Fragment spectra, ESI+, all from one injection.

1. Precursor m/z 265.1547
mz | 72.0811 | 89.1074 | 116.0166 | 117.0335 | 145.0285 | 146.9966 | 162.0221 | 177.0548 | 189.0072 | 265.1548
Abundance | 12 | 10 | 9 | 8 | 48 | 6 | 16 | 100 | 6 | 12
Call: [M+H]+ of C14H20N2O3, probably Feruloylputrescine, COc1cc(C=CC(=O)NCCCCN)ccc1O. Class: Cinnamic acids and derivatives. Confidence 0.84. Observed at 78 s.
Structure candidates for C14H20N2O3 [M+H]+, most likely first: Feruloylputrescine, COc1cc(C=CC(=O)NCCCCN)ccc1O (84%) | COc1ccc(C=CC(=O)NCCCCN)cc1O (4%) | not listed (12%)
Fragment ions: 265.1548 precursor | 177.0548 C10H9O3+ feruloyl acylium | 145.0285 C9H5O2+ | 117.0335 C8H5O+ | 89.1074 C4H13N2+ (piece *NCCCCN) | 72.0811 C4H10N+ (piece *CCCCN)

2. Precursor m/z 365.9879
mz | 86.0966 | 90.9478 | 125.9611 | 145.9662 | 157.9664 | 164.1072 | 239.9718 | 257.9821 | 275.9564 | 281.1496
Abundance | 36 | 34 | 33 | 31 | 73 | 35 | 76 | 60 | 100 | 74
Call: Probably not a sample metabolite as such: iron adduct ion, FeC10H14O11+. Confidence 0.83. Observed at 141 s.

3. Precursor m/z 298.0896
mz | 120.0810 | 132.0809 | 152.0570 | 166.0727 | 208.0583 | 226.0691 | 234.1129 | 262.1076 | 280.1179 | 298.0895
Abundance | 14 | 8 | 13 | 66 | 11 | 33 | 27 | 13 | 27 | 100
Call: Ion C11H17NNaO7+, likely [M+Na]+ of C11H17NO7; structure open. Observed at 332 s.

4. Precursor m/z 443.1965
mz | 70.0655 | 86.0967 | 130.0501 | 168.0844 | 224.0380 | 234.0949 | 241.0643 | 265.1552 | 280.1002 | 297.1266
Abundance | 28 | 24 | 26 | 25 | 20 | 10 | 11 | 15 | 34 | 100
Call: Small ions: 130.0501 C5H8NO3+, 86.0967 C5H12N+, 70.0655 C4H8N+. Possible markers: 86.0967 (leucine or isoleucine immonium), 70.0655 (proline immonium). Formula candidates: C19H31N4O6S+ (score 0.25, explains 100%). Observed at 496 s.

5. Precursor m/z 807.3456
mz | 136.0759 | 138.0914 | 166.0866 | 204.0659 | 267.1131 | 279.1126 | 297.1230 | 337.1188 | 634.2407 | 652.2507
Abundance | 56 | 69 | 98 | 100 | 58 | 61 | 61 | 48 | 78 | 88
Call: [M+H]+ of C41H50N4O13; a weak lead is C=CC1=C(C)C(Cc2[nH]c(C3c4[nH]c(Cc5[nH]c(C=O)c(C)c5CCOC5OC(CO)C(O)C(O)C5O)c(C)c4C(=O)C3C(=O)OC)c(CCC(=O)O)c2C)NC1=O or something close to it. Class: Tetrapyrroles and derivatives. Confidence 0.51. Observed at 553 s.
Structure candidates for C41H50N4O13 [M+H]+, most likely first: C=CC1=C(C)C(Cc2[nH]c(C3c4[nH]c(Cc5[nH]c(C=O)c(C)c5CCOC5OC(CO)C(O)C(O)C5O)c(C)c4C(=O)C3C(=O)OC)c(CCC(=O)O)c2C)NC1=O (24%) | not listed (76%)
Fragment ions: 652.2507 C33H38N3O11+ | 634.2407 C33H36N3O10+ | 337.1188 C19H17N2O4+ | 297.1230 C17H17N2O3+ | 279.1126 C17H15N2O2+ | 267.1131 C16H15N2O2+ | 204.0659 C11H10NO3+ | 166.0866 C9H12NO2+ | 138.0914 C8H12NO+ | 136.0759 C8H10NO+

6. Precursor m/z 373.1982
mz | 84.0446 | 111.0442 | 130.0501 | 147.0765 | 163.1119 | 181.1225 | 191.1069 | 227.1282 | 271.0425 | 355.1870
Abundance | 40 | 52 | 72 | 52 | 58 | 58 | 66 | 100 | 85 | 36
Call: Ion C17H29N2O7+, likely [M+H]+ of C17H28N2O7; structure open. Class: Carboxylic acids and derivatives. Confidence 0.77. Observed at 555 s.
Structure candidates for C17H28N2O7 [M+H]+, most likely first: NC(=O)CCC(NC(=O)CCC(=O)CCCCCCCC(=O)O)C(=O)O (in silico) (7%) | NC(=O)CCC(NC(=O)CCCCCCCC(=O)CCC(=O)O)C(=O)O (in silico) (4%) | not listed (89%)
Fragment ions: 355.1870 C17H27N2O6+ | 227.1282 C12H19O4+ | 191.1069 C12H15O2+ | 181.1225 C11H17O2+ | 163.1119 C11H15O+ | 147.0765 C5H11N2O3+ | 130.0501 C5H8NO3+ | 111.0442 C6H7O2+ | 84.0446 C4H6NO+

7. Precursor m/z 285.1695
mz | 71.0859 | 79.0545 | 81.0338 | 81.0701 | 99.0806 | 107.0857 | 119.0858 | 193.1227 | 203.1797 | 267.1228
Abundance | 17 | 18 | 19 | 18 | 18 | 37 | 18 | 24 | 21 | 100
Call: Composition C15H25O5+; not identified further. Possibly formed in the source. Confidence 0.90. Observed at 590 s.
Fragment ions: 193.1227 C12H17O2+ | 119.0858 C9H11+ | 107.0857 C8H11+ | 99.0806 C6H11O+ | 81.0701 C6H9+ | 81.0338 C5H5O+ | 79.0545 C6H7+ | 71.0859 C5H11+

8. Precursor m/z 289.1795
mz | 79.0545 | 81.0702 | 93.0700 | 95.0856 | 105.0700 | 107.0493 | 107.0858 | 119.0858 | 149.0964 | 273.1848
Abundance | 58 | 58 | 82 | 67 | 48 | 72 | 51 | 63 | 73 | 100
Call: Composition C18H25O3+; not identified further. Confidence 0.99. Observed at 601 s.
Fragment ions: 149.0964 C10H13O+ | 119.0858 C9H11+ | 107.0858 C8H11+ | 107.0493 C7H7O+ | 105.0700 C8H9+ | 95.0856 C7H11+ | 93.0700 C7H9+ | 81.0702 C6H9+ | 79.0545 C6H7+

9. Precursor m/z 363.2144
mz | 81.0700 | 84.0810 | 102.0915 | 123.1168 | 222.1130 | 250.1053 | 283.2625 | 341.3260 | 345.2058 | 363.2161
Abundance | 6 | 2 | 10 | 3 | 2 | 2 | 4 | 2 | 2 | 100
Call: Small ions: 123.1168 C9H15+, 102.0915 C5H12NO+, 84.0810 C5H10N+, 81.0700 C6H9+. Possible markers: 84.0810 (lysine or pipecolate immonium). Observed at 603 s.

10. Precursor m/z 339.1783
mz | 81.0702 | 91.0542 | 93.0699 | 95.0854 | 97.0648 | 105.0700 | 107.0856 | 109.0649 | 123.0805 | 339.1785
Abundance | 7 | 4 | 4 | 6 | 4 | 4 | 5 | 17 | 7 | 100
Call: Small ions: 123.0805 C8H11O+, 109.0649 C7H9O+, 107.0856 C8H11+, 105.0700 C8H9+, 97.0648 C6H9O+, 95.0854 C7H11+, 93.0699 C7H9+, 91.0542 C7H7+, 81.0702 C6H9+. Possible markers: 91.0542 (benzyl or tropylium). Formula candidates: C16H28NaO6+ (score 0.31, explains 96%). Observed at 630 s.

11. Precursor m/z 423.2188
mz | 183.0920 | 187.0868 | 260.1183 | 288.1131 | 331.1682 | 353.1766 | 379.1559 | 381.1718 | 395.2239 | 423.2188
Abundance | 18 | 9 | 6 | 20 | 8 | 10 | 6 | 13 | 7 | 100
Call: Mass differences fit CO to 395.2239, C3H6 to 381.1718. Formula candidates: C27H27N4O+ (score 0.17, explains 96%). Observed at 790 s.

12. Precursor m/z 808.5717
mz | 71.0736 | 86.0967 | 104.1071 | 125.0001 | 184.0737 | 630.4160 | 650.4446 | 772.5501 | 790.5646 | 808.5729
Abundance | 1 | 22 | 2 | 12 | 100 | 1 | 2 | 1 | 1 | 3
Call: [M+H]+ of C42H82NO11P; a weak lead is CCCCCCCCCCCCCCCC(=O)OCC(COP(=O)([O-])OCC[N+](C)(C)C)OC(=O)CCCCCCCC1OOC(CCCCCCCC)O1 or something close to it. Class: Glycerophospholipids. Confidence 0.53. Observed at 791 s.
Structure candidates for C42H82NO11P [M+H]+, most likely first: CCCCCCCCCCCCCCCC(=O)OCC(COP(=O)([O-])OCC[N+](C)(C)C)OC(=O)CCCCCCCC1OOC(CCCCCCCC)O1 (33%) | not listed (67%)
Fragment ions: 808.5729 precursor | 184.0737 C5H15NO4P+ | 125.0001 C2H6O4P+ | 86.0967 C5H12N+

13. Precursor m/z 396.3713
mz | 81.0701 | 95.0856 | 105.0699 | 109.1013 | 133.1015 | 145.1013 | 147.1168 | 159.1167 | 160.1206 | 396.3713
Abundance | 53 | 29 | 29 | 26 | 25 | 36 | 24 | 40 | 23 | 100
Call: Tentative composition C29H47+. The selected precursor is its M+1 isotope peak. Confidence 0.64. Observed at 875 s.

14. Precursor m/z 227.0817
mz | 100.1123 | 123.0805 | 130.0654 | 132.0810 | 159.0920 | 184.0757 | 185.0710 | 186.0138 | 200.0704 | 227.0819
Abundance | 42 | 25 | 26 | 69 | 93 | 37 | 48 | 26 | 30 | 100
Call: Mass differences fit HCN to 200.0704, C2H2O to 185.0710, HNCO to 184.0757. Formula candidates: C13H11N2O2+ (score 0.87, explains 60%). Top candidate: [M+H]+ of C13H10N2O2. Assuming C13H11N2O2+: fragment formulas: 200.0704 C12H10NO2+, 185.0710 C11H9N2O+, 184.0757 C12H10NO+, 130.0654 C9H8N+. Observed at 937 s.

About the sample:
Organism or sample type: Solanum lycopersicum
MS platform: Q Exactive
Sample metadata: method: Scherzo column, positive ESI, Q Exactive; material: Seed; extract: methanol-water (1:1)
Study: Tomato Endophyte Positive Mode
Tags: Tomato, Endophyte
